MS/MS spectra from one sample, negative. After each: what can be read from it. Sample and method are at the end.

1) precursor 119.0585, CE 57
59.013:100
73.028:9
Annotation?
No confident formula. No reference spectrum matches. The spectrum may be mixed. It comes off at 97 s.

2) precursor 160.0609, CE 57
86.108:12
88.039:78 = C3H6NO2- loss of C3H4O2
116.071:29 = C5H10NO2- loss of CO2
160.061:100 = C6H10NO4- precursor
Identity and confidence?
C6H10NO4-; most likely C6H11NO4 as [M-H]-. No structure assigned. Confidence 0.79. It comes off at 97 s.

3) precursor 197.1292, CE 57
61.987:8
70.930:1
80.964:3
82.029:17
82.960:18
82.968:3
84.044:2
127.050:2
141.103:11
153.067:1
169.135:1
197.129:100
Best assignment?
The ion is C10H17N2O2-. It comes off at 97 s.

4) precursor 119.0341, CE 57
59.013:100 = C2H3O2- loss of C2H4O2
73.028:12 = C3H5O2- loss of CH2O2
119.034:12 = C4H7O4- precursor
Which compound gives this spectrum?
The ion is C4H7O4-. A better scan would help confirm this. Confidence 0.94. It comes off at 97 s.

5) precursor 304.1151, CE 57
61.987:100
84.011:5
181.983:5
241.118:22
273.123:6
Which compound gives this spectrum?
Ion formula probably C11H18N3O7-. A better scan would help confirm this. Confidence 0.69. It comes off at 98 s.

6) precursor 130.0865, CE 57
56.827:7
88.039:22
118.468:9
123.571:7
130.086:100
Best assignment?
The ion is C6H12NO2-. A better scan would help confirm this. It comes off at 98 s.

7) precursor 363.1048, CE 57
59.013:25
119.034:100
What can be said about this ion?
Ranked ion formulas (unconfirmed): C13H19N2O10- (score 0.34, explains 78%). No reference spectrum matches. It comes off at 98 s.

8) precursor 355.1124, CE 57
68.995:96 = CF3-
77.219:4
112.985:100 = C2F3O2-
Which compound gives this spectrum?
C13H18F3N2O6-; most likely C11H18N2O4 as [M+CF3COO]-. No structure assigned. Likely class: Carboxylic acids and derivatives. This ion alone may not settle the call. Confidence 0.93. It comes off at 99 s.

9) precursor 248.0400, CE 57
68.995:83 = CF3-
112.985:100 = C2F3O2-
What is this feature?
[M+CF3COO]- of C5H5N5, probably Adenine, Nc1nc[nH]c2ncnc1-2. This ion alone may not settle the call. Confidence 0.88. It comes off at 99 s.

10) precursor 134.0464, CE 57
65.013:3 = C3HN2- loss of C2H3N3
92.025:10 = C4H2N3- loss of CH2N2
107.036:34 = C4H3N4- loss of HCN
134.046:100 = C5H4N5- precursor
Which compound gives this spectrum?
[M-H]- of C5H5N5; best candidate, uncertain: Adenine, Nc1nc[nH]c2ncnc1-2. A better scan would help confirm this. Confidence 0.61. It comes off at 99 s.
Chance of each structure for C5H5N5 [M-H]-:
Adenine, Nc1nc[nH]c2ncnc1-2: 61%
something else: 39%

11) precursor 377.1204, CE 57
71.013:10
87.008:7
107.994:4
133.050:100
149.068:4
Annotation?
No confident formula. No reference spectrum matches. It comes off at 100 s.

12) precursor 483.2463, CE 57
51.924:6
61.068:5
82.029:7 = C4H4NO-
120.001:6
197.129:24 = C10H17N2O2-
241.120:100
340.007:6
431.207:6 = C18H31N4O8- loss of C4H4
477.332:7
What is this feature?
Ion formula probably C22H35N4O8-. Confidence 0.60. It comes off at 100 s.

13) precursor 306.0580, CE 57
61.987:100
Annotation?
Likely inorganic or metal-containing ion. Confidence 0.65. It comes off at 100 s.

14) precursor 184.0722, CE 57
85.040:20 = C3H5N2O- loss of C4H5NO2
87.055:26 = C3H7N2O- loss of C4H3NO2
96.008:27 = C4H2NO2- loss of C3H8N2O
97.040:21 = C4H5N2O- loss of C3H5NO2
98.024:20 = C4H4NO2- loss of C3H6N2O
111.019:13 = C4H3N2O2- loss of C3H7NO
123.056:39 = C6H7N2O- loss of CH3NO2
124.040:15 = C6H6NO2- loss of CH4N2O
125.035:66 = C5H5N2O2- loss of C2H5NO
136.117:11
141.066:34 = C6H9N2O2- loss of HNCO
166.062:26 = C7H8N3O2- loss of H2O
167.047:13
184.073:100 = C7H10N3O3- precursor
Best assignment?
Tentatively 2-(5-methyl-3,6-dioxopiperazin-2-yl)acetamide, CC1NC(=O)C(CC(N)=O)NC1=O or a related isomer (C7H11N3O3, [M-H]-). Likely class: Carboxylic acids and derivatives. Confidence 0.68. It comes off at 100 s.
Chance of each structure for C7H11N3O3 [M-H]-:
2-(5-methyl-3,6-dioxopiperazin-2-yl)acetamide, CC1NC(=O)C(CC(N)=O)NC1=O: 68%
something else: 32%

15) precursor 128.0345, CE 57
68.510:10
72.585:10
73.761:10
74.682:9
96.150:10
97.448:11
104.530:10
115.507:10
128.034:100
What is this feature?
Ion formula probably C5H6NO3-. A better scan would help confirm this. It comes off at 100 s.

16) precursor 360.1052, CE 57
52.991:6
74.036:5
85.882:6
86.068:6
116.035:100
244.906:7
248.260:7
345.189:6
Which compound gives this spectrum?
Ranked ion formulas (unconfirmed): C13H18N3O9- (score 0.21, explains 45%); C18H18NO7- (score 0.10, explains 45%). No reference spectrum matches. It comes off at 101 s.

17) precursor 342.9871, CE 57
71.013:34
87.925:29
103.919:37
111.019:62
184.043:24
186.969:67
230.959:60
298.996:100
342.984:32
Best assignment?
Likely inorganic or metal-containing ion. Confidence 0.80. It comes off at 101 s.

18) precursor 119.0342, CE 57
59.013:100 = C2H3O2- loss of C2H4O2
71.136:7
83.277:7
102.447:8
119.035:20 = C4H7O4- precursor
Annotation?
The ion is C4H7O4-. A better scan would help confirm this. Confidence 0.94. It comes off at 102 s.

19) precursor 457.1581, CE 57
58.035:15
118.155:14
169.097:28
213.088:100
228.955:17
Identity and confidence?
Ranked ion formulas (unconfirmed): C21H30O9P- (score 0.11, explains 72%). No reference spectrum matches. It comes off at 102 s.

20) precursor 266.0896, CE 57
92.024:4 = C4H2N3-
107.035:12
134.046:100 = C5H4N5- deprotonated adenine
266.089:9 = C10H12N5O4- precursor
Annotation?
[M-H]- of C10H13N5O4, probably Adenosine, Nc1ncnc2c1ncn2C1OC(CO)C(O)C1O. Confidence 0.78. It comes off at 103 s.
Chance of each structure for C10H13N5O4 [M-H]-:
Adenosine, Nc1ncnc2c1ncn2C1OC(CO)C(O)C1O: 78%
something else: 22%

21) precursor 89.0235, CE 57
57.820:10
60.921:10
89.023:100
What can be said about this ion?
The ion is C3H5O3-. A better scan would help confirm this. It comes off at 103 s.

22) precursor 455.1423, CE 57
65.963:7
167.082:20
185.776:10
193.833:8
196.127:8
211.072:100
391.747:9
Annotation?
No confident formula. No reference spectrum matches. It comes off at 103 s.

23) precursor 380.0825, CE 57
53.002:10 = C3HO-
68.995:78 = CF3-
112.985:100 = C2F3O2-
195.771:10
235.190:11
237.275:11
243.074:13
Annotation?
[M+CF3COO]- of C10H13N5O4, probably Adenosine, Nc1ncnc2c1ncn2C1OC(CO)C(O)C1O. This ion alone may not settle the call. Confidence 0.73. It comes off at 103 s.

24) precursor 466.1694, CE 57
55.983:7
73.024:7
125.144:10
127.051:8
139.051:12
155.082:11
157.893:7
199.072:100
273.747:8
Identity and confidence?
Ranked ion formulas (unconfirmed): C15H33NO13P- (score 0.18, explains 67%). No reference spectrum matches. It comes off at 103 s.

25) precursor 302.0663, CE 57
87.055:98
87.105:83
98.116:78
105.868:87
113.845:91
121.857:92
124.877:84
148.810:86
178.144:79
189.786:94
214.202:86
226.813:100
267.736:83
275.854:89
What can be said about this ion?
The ion is C10H13ClN5O4-. This ion alone may not settle the call. Some main peaks are unassigned, so the spectrum may be mixed. It comes off at 104 s.

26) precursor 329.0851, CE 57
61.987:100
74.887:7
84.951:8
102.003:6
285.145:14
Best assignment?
Ranked ion formulas (unconfirmed): C13H12F3N4O3- (score 0.12, explains 58%). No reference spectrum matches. It comes off at 105 s.

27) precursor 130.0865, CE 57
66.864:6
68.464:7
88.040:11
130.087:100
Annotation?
The ion is C6H12NO2-. A better scan would help confirm this. It comes off at 105 s.

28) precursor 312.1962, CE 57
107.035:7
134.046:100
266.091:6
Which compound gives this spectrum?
Ranked ion formulas (unconfirmed): C12H30N3O4S- (score 0.35, explains 83%). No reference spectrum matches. The spectrum may be mixed. It comes off at 106 s.

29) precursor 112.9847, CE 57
68.995:100 = CF3- loss of CO2
Annotation?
[M-H]- of C2HF3O2, probably Trifluoroacetic acid, O=C(O)C(F)(F)F. Likely class: Carboxylic acids and derivatives. A better scan would help confirm this. Confidence 0.77. It comes off at 107 s.
Chance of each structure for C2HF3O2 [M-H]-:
Trifluoroacetic acid, O=C(O)C(F)(F)F: 77%
something else: 23%

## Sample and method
MS platform: Thermo Q Exactive HF hybrid Orbitrap
Sample metadata: run type: medium control; material: bacterial growth medium; medium: Brain Heart Infusion; treatment: Mefloquinehydrochloride; dose: 20 µM; sample source: bacterial growth media
Study: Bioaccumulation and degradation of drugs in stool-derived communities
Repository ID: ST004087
